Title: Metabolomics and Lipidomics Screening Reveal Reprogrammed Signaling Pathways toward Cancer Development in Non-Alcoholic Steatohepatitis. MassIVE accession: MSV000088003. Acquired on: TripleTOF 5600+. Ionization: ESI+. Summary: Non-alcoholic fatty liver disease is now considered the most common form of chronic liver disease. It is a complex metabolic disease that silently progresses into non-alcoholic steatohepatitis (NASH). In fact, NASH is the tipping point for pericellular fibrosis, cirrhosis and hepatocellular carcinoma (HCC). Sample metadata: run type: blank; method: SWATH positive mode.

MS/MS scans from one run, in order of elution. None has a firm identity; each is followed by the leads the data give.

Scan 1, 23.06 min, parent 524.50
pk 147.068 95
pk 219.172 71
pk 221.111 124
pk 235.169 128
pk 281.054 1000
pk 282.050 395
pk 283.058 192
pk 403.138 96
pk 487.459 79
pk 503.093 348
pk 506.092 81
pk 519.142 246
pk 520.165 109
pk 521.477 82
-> Reads as siloxane background ion. A better scan would help confirm this.

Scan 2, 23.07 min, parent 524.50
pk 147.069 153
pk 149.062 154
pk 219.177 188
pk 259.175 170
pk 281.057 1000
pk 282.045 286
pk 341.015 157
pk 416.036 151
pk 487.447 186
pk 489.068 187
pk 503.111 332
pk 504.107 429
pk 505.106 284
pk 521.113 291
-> Reads as siloxane background ion. A better scan would help confirm this.

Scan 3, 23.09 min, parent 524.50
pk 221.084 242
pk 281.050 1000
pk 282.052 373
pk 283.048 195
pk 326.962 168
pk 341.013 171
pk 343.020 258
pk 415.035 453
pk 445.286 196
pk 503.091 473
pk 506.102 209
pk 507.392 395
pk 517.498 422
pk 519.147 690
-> Reads as siloxane background ion. A better scan would help confirm this.

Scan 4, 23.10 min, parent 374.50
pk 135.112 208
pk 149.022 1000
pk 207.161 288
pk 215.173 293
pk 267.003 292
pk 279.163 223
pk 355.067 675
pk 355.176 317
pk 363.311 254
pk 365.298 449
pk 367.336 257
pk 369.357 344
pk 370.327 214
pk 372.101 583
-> Reads as siloxane background ion. A better scan would help confirm this.

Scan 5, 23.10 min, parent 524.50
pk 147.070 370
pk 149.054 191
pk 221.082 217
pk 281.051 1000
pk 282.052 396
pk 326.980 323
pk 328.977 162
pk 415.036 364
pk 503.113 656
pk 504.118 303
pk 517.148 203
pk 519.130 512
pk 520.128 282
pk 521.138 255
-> Reads as siloxane background ion. A better scan would help confirm this.

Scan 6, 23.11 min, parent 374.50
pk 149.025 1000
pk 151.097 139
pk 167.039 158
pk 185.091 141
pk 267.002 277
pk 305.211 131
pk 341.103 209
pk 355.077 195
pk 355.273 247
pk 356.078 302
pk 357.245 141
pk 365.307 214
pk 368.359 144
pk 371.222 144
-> Reads as siloxane background ion. A better scan would help confirm this.

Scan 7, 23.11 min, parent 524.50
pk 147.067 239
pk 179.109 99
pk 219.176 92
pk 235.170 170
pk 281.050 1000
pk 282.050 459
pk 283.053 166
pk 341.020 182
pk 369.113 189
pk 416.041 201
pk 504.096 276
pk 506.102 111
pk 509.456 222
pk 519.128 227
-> Reads as siloxane background ion. A better scan would help confirm this.

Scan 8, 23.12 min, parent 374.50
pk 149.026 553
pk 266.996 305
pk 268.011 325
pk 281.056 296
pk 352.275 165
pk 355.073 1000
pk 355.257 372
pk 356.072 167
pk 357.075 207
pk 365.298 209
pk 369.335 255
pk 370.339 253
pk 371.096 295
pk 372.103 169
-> Reads as siloxane background ion. A better scan would help confirm this.

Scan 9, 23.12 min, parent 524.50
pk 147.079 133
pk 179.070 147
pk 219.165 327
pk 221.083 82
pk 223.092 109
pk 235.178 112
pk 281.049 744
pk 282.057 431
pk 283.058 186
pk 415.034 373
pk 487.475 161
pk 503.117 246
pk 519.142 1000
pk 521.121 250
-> Reads as siloxane background ion. A better scan would help confirm this.

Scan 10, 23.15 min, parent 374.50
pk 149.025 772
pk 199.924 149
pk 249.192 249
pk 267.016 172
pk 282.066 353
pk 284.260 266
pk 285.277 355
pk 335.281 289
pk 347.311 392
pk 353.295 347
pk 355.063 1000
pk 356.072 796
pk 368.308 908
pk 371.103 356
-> Reads as siloxane background ion. A better scan would help confirm this.

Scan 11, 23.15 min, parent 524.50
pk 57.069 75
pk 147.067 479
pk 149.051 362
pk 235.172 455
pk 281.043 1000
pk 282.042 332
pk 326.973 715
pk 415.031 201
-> Reads as siloxane background ion. A better scan would help confirm this.

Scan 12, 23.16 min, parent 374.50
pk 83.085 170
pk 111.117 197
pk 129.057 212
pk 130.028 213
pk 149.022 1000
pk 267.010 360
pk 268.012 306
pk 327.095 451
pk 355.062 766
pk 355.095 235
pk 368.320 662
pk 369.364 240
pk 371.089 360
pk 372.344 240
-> Reads as siloxane background ion. A better scan would help confirm this.

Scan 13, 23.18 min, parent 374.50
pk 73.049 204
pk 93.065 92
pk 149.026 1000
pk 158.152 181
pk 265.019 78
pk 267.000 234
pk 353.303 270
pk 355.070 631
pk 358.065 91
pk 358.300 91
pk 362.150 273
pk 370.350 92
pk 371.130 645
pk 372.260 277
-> Reads as siloxane background ion. A better scan would help confirm this.

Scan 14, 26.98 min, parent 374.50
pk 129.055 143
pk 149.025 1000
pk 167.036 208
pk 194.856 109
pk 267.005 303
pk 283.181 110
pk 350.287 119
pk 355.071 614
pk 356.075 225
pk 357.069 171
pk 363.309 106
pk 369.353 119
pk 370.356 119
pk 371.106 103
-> Reads as siloxane background ion. A better scan would help confirm this.

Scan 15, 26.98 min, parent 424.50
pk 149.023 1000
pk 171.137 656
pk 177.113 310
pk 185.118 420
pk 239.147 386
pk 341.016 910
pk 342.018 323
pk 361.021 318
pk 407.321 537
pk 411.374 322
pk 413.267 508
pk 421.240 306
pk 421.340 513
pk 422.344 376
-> Reads as siloxane background ion. A better scan would help confirm this.

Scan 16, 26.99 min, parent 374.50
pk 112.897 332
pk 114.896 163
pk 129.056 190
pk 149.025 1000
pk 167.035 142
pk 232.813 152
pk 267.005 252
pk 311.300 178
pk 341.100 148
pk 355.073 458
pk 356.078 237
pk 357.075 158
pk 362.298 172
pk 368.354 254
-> Reads as siloxane background ion. A better scan would help confirm this.

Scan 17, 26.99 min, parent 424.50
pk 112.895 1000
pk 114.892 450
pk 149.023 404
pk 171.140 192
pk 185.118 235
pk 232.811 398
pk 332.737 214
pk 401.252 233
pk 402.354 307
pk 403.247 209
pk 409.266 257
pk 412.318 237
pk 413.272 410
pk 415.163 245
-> Reads as siloxane background ion. A better scan would help confirm this.

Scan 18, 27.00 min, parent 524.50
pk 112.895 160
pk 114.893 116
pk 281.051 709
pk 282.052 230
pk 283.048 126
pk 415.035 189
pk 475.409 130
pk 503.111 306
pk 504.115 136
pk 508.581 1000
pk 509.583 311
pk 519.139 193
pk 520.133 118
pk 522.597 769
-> Reads as siloxane background ion. A better scan would help confirm this.

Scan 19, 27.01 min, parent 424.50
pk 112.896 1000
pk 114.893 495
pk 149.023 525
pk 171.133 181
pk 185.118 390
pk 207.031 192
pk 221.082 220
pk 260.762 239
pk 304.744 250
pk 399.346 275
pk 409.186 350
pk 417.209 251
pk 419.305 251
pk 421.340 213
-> Reads as siloxane background ion. A better scan would help confirm this.

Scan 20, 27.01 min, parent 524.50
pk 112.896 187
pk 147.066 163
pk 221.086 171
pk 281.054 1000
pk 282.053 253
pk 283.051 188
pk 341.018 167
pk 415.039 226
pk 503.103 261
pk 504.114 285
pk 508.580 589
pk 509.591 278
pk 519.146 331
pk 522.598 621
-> Reads as siloxane background ion. A better scan would help confirm this.

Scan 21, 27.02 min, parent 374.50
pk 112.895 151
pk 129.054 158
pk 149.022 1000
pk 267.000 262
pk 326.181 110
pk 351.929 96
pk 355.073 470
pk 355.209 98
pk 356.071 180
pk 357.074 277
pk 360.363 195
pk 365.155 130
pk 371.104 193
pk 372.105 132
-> Reads as siloxane background ion. A better scan would help confirm this.

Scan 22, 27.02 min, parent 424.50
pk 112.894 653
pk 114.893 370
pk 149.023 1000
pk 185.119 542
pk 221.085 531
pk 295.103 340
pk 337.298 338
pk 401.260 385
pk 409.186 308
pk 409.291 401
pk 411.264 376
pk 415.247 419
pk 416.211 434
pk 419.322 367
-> Reads as siloxane background ion. A better scan would help confirm this.

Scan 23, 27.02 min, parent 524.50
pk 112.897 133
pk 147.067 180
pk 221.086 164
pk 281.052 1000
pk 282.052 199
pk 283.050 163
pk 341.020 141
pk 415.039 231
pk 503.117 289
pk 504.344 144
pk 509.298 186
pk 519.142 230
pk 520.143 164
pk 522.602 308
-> Reads as siloxane background ion.

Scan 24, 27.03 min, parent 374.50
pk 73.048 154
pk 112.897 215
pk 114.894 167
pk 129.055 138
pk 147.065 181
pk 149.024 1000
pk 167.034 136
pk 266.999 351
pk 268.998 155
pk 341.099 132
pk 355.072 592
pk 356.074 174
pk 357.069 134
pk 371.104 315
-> Reads as siloxane background ion. A better scan would help confirm this.

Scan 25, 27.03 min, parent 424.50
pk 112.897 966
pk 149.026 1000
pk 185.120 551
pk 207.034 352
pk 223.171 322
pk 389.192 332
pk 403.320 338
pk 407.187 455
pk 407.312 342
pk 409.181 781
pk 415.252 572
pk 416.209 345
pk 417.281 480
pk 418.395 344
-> Reads as siloxane background ion. A better scan would help confirm this.

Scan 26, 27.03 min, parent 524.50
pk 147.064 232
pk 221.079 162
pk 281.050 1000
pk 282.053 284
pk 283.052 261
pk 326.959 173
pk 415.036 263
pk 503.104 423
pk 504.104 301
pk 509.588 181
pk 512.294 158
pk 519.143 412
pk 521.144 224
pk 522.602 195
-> Reads as siloxane background ion.

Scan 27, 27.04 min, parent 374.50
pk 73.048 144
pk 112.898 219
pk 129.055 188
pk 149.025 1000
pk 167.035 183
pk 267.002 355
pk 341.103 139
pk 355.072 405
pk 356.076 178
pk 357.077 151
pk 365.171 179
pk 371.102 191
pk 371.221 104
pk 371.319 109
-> Reads as siloxane background ion. A better scan would help confirm this.

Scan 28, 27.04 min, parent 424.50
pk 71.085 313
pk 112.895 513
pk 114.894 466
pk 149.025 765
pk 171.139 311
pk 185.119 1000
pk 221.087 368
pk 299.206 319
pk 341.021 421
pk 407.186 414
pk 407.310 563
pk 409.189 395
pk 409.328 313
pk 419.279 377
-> Reads as siloxane background ion. A better scan would help confirm this.

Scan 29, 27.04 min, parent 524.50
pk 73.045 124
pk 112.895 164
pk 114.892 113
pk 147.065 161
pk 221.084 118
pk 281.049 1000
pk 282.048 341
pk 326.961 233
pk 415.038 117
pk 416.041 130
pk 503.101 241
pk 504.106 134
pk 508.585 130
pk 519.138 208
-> Reads as siloxane background ion.
